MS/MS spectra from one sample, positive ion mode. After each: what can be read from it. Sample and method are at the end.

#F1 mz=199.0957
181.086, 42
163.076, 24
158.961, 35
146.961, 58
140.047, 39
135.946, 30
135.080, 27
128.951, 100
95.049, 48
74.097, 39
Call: Ion formula probably C9H12N4Na+. This ion alone may not settle the call. Some main peaks are unassigned, so the spectrum may be mixed. Observed at 8 s.

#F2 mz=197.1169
179.107, 29 C11H15O2+
179.070, 40
178.050, 48
151.075, 44 C9H11O2+
151.039, 100
150.055, 41
140.071, 57
125.059, 38 C7H9O2+
123.080, 58
73.029, 34 C3H5O2+
Call: The ion is C11H17O3+. Estimated probability 1.00. Observed at 9 s.

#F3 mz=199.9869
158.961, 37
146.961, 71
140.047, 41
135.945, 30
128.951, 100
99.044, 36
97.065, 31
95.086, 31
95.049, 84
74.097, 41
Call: Probably not a sample metabolite as such: iron adduct ion, FeC5H8N2O3+. Estimated probability 0.95. Observed at 10 s.

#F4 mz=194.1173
194.117, 100 precursor
138.066, 9
136.048, 4
135.080, 4
135.044, 49 C8H7O2+
130.017, 6
129.020, 4
89.060, 4
59.050, 3 C3H7O+
58.066, 16 C3H8N+
Call: Likely formula C11H15NO2 ([M+H]+, ion C11H16NO2+). Estimated probability 0.84. Observed at 13 s.

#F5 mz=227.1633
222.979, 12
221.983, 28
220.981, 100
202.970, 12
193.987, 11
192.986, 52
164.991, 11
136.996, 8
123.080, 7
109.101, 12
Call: The ion is C13H23O3+. This scan alone may not settle the call. Some main peaks are unassigned, so the spectrum may be mixed. Observed at 13 s.

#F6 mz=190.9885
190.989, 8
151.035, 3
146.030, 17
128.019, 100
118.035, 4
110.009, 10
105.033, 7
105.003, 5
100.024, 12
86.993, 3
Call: Reads as inorganic or metal-containing ion. This scan alone may not settle the call. Estimated probability 0.54. Observed at 13 s.

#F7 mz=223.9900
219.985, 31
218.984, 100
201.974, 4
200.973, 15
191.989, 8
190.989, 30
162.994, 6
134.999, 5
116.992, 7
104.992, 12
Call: Reads as metal adduct ion. Estimated probability 0.58. Observed at 14 s.

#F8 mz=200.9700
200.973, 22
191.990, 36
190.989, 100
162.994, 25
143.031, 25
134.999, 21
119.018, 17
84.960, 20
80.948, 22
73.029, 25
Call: No annotation. Observed at 14 s.

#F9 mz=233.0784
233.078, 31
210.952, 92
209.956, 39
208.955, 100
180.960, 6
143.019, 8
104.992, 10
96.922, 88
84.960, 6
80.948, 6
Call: The ion is C11H14NaO4+. This ion alone may not settle the call. Some main peaks are unassigned, so the spectrum may be mixed. Observed at 14 s.

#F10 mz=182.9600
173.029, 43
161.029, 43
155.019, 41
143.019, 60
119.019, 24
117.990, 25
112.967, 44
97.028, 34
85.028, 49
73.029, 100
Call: No confident match or formula. Observed at 14 s.

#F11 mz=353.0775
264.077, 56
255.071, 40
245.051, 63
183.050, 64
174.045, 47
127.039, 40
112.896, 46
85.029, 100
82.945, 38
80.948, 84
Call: By mass alone: 85.029 C4H5O2+. Observed at 14 s.

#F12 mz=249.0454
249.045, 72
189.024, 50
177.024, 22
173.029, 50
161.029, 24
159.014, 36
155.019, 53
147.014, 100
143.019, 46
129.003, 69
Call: Ranked ion formulas (unconfirmed): C6H9N4O7+ (score 0.15, explains 87%). Neutral losses: C2H4O2 to 189.024. Observed at 15 s.

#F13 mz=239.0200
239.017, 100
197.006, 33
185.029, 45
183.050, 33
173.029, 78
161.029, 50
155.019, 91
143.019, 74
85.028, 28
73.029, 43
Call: Probably not a sample metabolite as such: calcium adduct ion, CaC13H11S+. Estimated probability 0.69. Observed at 15 s.

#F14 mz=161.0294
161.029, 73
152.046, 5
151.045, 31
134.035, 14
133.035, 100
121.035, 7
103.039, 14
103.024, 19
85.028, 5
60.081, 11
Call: Probably not a sample metabolite as such: magnesium adduct ion, MgC4H9O5+. Estimated probability 0.94. Observed at 15 s.

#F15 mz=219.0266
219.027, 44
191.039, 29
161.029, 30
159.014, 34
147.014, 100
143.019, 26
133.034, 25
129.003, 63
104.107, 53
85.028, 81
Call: Ion formula probably C6H12KO6+. Some main peaks are unassigned, so the spectrum may be mixed. Observed at 16 s.

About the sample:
Sample origin: Homo sapiens
Acquired on: Q Exactive
Sample metadata: material: oral cavity swab; extract: ethanol-water (9:1); method: C18 reverse phase, positive ESI, Q Exactive; time: day 6
